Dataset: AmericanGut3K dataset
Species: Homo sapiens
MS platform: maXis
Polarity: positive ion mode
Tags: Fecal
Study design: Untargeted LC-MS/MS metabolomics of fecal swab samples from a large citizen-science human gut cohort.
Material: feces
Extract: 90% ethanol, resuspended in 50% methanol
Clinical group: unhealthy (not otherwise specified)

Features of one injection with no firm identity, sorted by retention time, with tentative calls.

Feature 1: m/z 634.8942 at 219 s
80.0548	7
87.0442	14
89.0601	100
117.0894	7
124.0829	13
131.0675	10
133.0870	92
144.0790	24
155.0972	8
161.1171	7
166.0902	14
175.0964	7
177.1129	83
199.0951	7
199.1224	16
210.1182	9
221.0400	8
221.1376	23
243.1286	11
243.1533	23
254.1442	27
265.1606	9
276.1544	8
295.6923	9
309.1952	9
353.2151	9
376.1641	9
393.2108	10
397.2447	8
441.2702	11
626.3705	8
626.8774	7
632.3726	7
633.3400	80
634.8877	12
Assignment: By mass alone: 133.0870 C6H13O3+, 89.0601 C4H9O2+, 87.0442 C4H7O2+. Often a marker: 133.0870 (polyethylene glycol unit), 89.0601 (polyethylene glycol unit); isomers are possible.

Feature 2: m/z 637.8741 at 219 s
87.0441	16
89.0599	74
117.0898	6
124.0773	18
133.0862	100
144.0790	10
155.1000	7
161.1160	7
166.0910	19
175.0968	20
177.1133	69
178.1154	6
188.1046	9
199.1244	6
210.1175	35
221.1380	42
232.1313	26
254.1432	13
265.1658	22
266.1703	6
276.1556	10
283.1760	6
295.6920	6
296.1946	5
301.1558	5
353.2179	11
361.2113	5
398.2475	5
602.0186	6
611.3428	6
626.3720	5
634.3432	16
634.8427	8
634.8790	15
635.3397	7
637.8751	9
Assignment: By mass alone: 89.0599 C4H9O2+, 87.0441 C4H7O2+. Often a marker: 89.0599 (polyethylene glycol unit); isomers are possible.

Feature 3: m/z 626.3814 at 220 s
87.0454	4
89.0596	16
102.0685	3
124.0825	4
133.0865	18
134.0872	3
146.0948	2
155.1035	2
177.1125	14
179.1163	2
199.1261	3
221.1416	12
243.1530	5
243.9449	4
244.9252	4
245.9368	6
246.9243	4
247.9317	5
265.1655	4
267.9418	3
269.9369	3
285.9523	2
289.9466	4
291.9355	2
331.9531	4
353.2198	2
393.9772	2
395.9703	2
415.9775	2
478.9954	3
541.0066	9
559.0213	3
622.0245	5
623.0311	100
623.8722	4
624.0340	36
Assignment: By mass alone: 133.0865 C6H13O3+, 89.0596 C4H9O2+. Often a marker: 133.0865 (polyethylene glycol unit), 89.0596 (polyethylene glycol unit); isomers are possible.

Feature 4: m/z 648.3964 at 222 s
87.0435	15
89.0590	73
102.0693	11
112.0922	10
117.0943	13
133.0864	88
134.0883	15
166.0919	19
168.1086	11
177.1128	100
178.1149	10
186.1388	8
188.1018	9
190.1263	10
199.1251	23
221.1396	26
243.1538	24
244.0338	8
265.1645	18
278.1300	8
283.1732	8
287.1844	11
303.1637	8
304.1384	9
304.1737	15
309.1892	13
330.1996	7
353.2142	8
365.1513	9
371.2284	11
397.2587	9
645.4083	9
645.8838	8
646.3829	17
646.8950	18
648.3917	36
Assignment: Tentative composition C32H58NO12+. This scan alone may not settle the call. Confidence 0.81.
Annotated peaks: 87.0435 C4H7O2+ | 89.0590 C4H9O2+ | 133.0864 C6H13O3+ | 177.1128 C8H17O4+ | 221.1396 C10H21O5+ | 265.1645 C12H25O6+ | 304.1384 C13H22NO7+ | 371.2284 C16H35O9+ | 397.2587 C22H37O6+ | 648.3917 C32H58NO12+ (precursor)

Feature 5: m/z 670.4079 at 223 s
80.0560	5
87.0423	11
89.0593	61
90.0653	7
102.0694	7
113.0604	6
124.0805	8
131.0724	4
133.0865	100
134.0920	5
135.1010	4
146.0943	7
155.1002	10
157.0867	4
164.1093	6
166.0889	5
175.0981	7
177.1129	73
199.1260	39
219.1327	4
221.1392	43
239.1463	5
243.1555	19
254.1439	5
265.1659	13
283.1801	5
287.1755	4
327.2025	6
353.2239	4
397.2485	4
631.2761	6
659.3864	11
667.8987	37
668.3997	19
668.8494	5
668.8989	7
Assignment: By mass alone: 133.0865 C6H13O3+, 113.0604 C6H9O2+, 89.0593 C4H9O2+. Often a marker: 133.0865 (polyethylene glycol unit), 89.0593 (polyethylene glycol unit); isomers are possible.

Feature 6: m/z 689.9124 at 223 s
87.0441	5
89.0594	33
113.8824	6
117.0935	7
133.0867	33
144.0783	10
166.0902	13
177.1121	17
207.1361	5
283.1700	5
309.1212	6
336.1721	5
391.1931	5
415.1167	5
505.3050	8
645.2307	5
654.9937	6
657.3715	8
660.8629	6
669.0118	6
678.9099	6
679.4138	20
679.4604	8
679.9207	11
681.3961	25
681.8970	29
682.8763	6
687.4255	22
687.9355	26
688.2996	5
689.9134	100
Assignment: By mass alone: 133.0867 C6H13O3+, 89.0594 C4H9O2+, 87.0441 C4H7O2+. Often a marker: 133.0867 (polyethylene glycol unit), 89.0594 (polyethylene glycol unit); isomers are possible.

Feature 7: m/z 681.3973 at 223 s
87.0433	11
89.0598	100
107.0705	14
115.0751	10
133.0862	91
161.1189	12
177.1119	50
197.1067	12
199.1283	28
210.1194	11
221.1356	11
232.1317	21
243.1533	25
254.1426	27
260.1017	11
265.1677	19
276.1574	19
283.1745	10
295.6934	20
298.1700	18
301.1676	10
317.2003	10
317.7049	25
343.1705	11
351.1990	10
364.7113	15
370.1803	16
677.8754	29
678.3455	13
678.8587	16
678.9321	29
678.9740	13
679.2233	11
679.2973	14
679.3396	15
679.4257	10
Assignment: By mass alone: 107.0705 C4H11O3+, 89.0598 C4H9O2+. Often a marker: 89.0598 (polyethylene glycol unit); isomers are possible.

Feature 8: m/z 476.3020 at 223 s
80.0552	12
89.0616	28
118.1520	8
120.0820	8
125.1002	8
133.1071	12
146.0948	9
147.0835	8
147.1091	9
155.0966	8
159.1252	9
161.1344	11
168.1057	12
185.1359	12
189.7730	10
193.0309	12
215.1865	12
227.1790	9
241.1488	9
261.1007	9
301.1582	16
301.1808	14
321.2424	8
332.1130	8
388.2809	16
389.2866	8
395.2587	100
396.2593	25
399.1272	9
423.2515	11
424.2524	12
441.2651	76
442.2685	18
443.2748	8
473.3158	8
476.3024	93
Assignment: Tentative composition C27H42NO6+.
